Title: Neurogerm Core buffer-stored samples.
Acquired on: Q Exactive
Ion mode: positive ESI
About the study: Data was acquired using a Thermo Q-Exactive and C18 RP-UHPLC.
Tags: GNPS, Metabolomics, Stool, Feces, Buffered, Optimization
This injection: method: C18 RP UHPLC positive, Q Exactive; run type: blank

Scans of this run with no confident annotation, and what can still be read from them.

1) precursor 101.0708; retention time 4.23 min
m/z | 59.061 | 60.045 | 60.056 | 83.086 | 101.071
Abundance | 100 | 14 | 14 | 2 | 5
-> Likely formula C4H8N2O ([M+H]+, ion C4H9N2O+). Class: Carboxylic acids and derivatives. This scan alone may not settle the call.
Peak assignments: 101.071 C4H9N2O+ precursor; 60.045 C2H6NO+ loss of C2H3N; 59.061 C2H7N2+ loss of C2H2O
Candidates for C4H8N2O [M+H]+, with the chance of each: N-(1-aminoethylidene)acetamide, CC(=O)N=C(C)N (0.18); N-(methyliminomethyl)acetamide, CN=CNC(C)=O (0.04); something else (0.78)

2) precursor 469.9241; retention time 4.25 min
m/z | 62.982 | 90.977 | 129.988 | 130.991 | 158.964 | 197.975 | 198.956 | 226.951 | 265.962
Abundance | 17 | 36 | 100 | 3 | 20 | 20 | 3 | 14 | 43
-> Reads as inorganic or metal-containing ion.

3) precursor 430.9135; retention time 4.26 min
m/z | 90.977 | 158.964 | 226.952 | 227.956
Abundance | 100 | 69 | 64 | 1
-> Likely salt cluster ion: C6H6O12Na7+.

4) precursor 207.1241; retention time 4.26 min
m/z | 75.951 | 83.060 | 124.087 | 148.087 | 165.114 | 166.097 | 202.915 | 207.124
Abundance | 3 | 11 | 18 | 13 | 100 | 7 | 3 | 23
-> Likely formula C10H14N4O ([M+H]+, ion C10H15N4O+).
Peak assignments: 207.124 C10H15N4O+ precursor; 166.097 C8H12N3O+ loss of C2H3N; 165.114 C8H13N4+ loss of C2H2O; 148.087 C8H10N3+ loss of C2H5NO; 124.087 C6H10N3+ loss of C4H5NO; 83.060 C4H7N2+

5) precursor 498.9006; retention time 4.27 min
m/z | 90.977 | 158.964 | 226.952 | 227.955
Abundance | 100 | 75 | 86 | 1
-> Likely salt cluster ion: C7H3O10F6Na6+.

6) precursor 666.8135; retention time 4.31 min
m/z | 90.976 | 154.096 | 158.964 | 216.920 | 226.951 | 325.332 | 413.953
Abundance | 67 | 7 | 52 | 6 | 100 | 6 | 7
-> Reads as inorganic or metal-containing ion.

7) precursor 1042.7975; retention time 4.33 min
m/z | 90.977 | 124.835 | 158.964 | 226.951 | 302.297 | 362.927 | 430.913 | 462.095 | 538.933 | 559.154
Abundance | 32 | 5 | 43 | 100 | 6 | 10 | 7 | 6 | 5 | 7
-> Likely salt cluster ion: C15H11O26F6Na14+.

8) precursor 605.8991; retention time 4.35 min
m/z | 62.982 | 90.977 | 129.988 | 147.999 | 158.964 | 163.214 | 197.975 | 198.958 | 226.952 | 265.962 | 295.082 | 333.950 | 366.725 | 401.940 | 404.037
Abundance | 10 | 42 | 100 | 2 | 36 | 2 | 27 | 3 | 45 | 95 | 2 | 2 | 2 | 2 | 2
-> Reads as inorganic or metal-containing ion.

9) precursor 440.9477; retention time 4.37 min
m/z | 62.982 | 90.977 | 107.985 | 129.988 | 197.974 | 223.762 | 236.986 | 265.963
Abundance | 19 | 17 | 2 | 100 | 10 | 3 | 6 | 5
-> Reads as inorganic or metal-containing ion.

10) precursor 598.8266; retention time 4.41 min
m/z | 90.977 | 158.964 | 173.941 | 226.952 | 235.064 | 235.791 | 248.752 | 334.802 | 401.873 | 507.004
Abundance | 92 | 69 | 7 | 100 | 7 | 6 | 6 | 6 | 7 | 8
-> Reads as inorganic or metal-containing ion.

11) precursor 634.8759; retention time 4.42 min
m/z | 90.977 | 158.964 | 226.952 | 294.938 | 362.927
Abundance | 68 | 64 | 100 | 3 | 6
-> Reads as inorganic or metal-containing ion.

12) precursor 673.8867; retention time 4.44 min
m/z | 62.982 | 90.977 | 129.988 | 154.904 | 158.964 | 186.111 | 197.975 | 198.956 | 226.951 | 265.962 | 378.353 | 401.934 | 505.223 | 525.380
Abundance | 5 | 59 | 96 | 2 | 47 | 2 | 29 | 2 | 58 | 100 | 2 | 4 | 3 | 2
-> Reads as inorganic or metal-containing ion.

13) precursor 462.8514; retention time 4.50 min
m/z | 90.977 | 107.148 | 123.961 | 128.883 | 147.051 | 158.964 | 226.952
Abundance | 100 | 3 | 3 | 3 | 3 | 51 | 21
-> Likely salt cluster ion: C4H8O10Cl2Na6K+.

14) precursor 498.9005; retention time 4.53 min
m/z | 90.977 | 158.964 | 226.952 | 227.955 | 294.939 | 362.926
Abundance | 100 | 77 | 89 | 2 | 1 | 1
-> Likely salt cluster ion: C7H3O10F6Na6+.

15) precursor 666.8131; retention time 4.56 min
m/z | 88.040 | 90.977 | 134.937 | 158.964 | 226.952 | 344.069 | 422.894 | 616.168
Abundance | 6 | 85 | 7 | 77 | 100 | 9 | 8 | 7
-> Reads as inorganic or metal-containing ion.
